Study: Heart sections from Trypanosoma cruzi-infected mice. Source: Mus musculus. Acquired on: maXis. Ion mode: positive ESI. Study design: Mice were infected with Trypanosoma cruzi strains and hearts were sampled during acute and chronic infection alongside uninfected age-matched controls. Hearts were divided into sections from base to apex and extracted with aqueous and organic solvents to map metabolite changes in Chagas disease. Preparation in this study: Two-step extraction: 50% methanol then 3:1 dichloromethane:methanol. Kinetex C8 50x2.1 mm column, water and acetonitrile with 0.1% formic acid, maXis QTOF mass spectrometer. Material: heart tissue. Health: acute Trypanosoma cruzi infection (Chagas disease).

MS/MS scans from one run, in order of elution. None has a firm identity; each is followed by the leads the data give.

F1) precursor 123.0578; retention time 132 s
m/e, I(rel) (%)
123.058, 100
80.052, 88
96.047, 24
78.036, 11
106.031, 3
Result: Best ion formula, uncertain: C3H11N2OS+. May be an in-source fragment.

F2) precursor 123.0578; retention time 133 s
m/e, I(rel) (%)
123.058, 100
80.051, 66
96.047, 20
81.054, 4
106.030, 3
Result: Best ion formula, uncertain: C3H11N2OS+. May be an in-source fragment.

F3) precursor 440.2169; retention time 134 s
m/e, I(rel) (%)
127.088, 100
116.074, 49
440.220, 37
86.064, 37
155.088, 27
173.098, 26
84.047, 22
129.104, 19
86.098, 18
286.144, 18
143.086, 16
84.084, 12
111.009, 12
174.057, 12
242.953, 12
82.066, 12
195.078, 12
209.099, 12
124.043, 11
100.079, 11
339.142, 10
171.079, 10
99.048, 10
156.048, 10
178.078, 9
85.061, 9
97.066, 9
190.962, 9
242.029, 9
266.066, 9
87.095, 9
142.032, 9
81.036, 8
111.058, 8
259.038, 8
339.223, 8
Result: [M+H]+ of C19H29N5O7; a weak lead is NCC(=O)N1CCCC1C(=O)N1CC(O)CC1C(=O)NCC(=O)N1CCCC1C(=O)O or something close to it. This scan alone may not settle the call. Confidence 0.62.
Fragment ions: 286.144 C17H20NO3+; 266.066 C12H12NO6+; 195.078 C9H11N2O3+; 173.098 C12H13O+; 143.086 C11H11+; 129.104 C6H13N2O+; 127.088 C6H11N2O+; 111.009 C5H3O3+; 97.066 C6H9O+; 82.066 C5H8N+
Candidates for C19H29N5O7 [M+H]+, with the chance of each: 62% NCC(=O)N1CCCC1C(=O)N1CC(O)CC1C(=O)NCC(=O)N1CCCC1C(=O)O; 38% something else

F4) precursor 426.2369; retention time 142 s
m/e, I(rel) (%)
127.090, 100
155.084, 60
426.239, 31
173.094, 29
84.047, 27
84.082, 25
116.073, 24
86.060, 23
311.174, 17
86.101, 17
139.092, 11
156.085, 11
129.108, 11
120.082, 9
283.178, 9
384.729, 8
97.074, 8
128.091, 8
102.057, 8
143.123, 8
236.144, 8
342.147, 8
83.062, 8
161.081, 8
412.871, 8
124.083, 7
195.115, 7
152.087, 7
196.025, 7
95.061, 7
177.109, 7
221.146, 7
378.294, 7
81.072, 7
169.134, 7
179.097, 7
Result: Low-mass fragments fit 86.060 C4H8NO+, 84.082 C5H10N+, 83.062 C4H7N2+. Possible markers: 84.082 (lysine or pipecolate immonium).

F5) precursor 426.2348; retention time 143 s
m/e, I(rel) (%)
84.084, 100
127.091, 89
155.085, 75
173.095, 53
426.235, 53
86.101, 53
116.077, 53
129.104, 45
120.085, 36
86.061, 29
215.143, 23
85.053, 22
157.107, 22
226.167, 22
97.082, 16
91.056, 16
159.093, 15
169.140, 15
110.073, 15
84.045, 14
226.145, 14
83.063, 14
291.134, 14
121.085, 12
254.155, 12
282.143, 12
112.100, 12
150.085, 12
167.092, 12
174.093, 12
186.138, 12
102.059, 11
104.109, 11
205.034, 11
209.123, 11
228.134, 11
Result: Low-mass fragments fit 86.061 C4H8NO+, 84.045 C4H6NO+.

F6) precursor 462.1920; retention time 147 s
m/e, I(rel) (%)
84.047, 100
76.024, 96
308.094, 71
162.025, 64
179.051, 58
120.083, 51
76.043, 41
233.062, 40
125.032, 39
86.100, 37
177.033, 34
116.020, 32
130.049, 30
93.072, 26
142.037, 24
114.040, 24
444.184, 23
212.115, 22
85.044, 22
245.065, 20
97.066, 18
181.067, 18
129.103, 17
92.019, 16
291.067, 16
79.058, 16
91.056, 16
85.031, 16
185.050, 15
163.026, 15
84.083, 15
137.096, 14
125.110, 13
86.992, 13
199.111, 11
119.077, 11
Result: Best ion formula, uncertain: C19H32N3O8S+. Class: Carboxylic acids and derivatives. Confidence 0.76.
Fragment ions: 444.184 C19H30N3O7S+ loss of H2O; 308.094 C10H18N3O6S+; 291.067 C10H15N2O6S+; 179.051 C13H7O+; 137.096 C9H13O+; 130.049 C5H8NO3+; 129.103 C6H13N2O+; 97.066 C6H9O+

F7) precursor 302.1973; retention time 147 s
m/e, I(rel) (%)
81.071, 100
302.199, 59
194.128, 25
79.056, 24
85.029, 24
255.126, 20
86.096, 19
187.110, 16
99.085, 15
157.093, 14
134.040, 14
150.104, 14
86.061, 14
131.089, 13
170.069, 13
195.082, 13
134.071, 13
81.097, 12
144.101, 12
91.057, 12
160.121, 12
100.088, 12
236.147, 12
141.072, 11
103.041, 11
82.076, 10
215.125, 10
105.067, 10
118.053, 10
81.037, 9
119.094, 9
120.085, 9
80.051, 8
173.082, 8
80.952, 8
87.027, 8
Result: Likely formula C15H27NO5 ([M+H]+, ion C15H28NO5+). This scan alone may not settle the call. Confidence 0.75.
Fragment ions: 302.199 precursor; 173.082 C8H13O4+; 144.101 C7H14NO2+; 86.096 C5H12N+; 86.061 C4H8NO+; 85.029 C4H5O2+; 81.071 C6H9+; 80.051 C5H6N+; 79.056 C6H7+

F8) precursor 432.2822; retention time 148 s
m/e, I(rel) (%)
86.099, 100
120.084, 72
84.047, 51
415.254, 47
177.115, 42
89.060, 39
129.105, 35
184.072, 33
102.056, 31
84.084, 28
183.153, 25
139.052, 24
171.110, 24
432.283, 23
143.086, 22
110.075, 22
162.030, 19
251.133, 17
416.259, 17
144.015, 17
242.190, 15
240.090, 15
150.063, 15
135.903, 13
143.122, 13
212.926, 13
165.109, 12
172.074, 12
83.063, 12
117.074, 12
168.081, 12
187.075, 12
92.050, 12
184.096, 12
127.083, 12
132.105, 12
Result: Precursor loses NH3 to 415.254. Low-mass fragments fit 143.086 C11H11+, 102.056 C4H8NO2+, 92.050 C6H6N+, 89.060 C4H9O2+. Possible markers: 89.060 (polyethylene glycol unit).

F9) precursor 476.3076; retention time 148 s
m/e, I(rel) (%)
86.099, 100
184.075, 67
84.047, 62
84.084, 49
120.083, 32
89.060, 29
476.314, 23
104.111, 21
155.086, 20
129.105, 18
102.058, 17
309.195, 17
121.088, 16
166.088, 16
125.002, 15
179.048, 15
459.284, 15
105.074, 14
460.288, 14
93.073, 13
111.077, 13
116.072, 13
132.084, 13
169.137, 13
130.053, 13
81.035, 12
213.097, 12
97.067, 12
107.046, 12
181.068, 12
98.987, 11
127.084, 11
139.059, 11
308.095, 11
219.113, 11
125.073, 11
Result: Precursor loses NH3 to 459.284. Low-mass fragments fit 155.086 C12H11+, 125.073 C6H9N2O+, 116.072 C5H10NO2+, 89.060 C4H9O2+. Possible markers: 89.060 (polyethylene glycol unit).

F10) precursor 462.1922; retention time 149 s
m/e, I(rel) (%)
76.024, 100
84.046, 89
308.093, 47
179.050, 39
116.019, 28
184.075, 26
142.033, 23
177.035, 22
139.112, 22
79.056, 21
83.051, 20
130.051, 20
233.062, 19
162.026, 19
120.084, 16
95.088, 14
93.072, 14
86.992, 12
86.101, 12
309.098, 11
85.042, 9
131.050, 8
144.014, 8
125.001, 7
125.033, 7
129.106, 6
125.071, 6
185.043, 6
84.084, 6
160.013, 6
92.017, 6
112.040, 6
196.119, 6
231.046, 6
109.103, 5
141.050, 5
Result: Best ion formula, uncertain: C19H32N3O8S+. Some main peaks are unassigned, so the spectrum may be mixed.

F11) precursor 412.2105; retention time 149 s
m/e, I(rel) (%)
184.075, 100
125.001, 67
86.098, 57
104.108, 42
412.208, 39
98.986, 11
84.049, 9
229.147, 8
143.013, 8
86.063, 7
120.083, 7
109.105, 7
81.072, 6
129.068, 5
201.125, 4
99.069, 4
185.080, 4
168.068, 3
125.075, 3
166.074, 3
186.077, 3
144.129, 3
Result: Tentatively the lipid LPC 9:1;O (C17H34NO8P, [M+H]+). Confidence 0.86.
Fragment ions: 412.208 precursor; 184.075 C12H10NO+; 125.001 C2H6O4P+; 104.108 C5H14NO+; 81.072 C6H9+

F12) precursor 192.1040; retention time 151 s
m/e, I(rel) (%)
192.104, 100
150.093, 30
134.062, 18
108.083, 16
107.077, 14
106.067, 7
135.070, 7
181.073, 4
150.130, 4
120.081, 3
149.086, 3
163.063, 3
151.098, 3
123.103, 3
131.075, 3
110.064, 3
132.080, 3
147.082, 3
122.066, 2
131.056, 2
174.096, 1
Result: Composition C11H14NO2+; not identified further. This scan alone may not settle the call.

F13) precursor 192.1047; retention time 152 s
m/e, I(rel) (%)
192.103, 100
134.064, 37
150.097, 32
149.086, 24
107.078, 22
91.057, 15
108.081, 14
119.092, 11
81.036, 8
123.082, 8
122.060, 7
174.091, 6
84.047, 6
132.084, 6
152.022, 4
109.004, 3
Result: Precursor loses C2H4O2 to 132.084. Low-mass fragments fit 123.082 C8H11O+.

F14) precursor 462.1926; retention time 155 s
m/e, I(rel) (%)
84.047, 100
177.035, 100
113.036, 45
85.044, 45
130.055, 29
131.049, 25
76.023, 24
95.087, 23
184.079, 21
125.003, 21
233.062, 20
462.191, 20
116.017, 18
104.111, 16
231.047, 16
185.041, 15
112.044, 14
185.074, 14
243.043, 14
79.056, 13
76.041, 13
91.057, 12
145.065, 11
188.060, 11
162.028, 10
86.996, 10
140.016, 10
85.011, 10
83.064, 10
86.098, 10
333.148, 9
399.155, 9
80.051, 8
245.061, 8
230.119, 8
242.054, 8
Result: Likely formula C19H31N3O8S ([M+H]+, ion C19H32N3O8S+). Class: Carboxylic acids and derivatives. Confidence 0.76.
Fragment ions: 462.191 precursor; 399.155 C18H27N2O6S+ loss of CH5NO2; 333.148 C14H25N2O5S+; 231.047 C13H11O2S+; 185.074 C8H13N2OS+; 184.079 C9H14NOS+; 145.065 C10H9O+; 140.016 C6H6NOS+; 131.049 C9H7O+; 116.017 C4H6NOS+; 113.036 C4H5N2O2+; 95.087 C7H11+; 91.057 C4H11S+; 85.011 C4H5S+; 80.051 C5H6N+; 76.041 C2H6NO2+; 76.023 C2H6NS+

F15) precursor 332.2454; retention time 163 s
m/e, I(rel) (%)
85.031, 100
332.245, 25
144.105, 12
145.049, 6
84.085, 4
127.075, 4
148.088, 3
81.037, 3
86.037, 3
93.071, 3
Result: Best ion formula, uncertain: C17H34NO5+. This scan alone may not settle the call. Some main peaks are unassigned, so the spectrum may be mixed.

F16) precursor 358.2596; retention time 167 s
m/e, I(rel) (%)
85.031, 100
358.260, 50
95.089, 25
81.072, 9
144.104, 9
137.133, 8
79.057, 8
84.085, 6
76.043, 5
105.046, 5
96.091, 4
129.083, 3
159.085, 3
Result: Composition C19H36NO5+; not identified further. This scan alone may not settle the call. Some main peaks are unassigned, so the spectrum may be mixed.
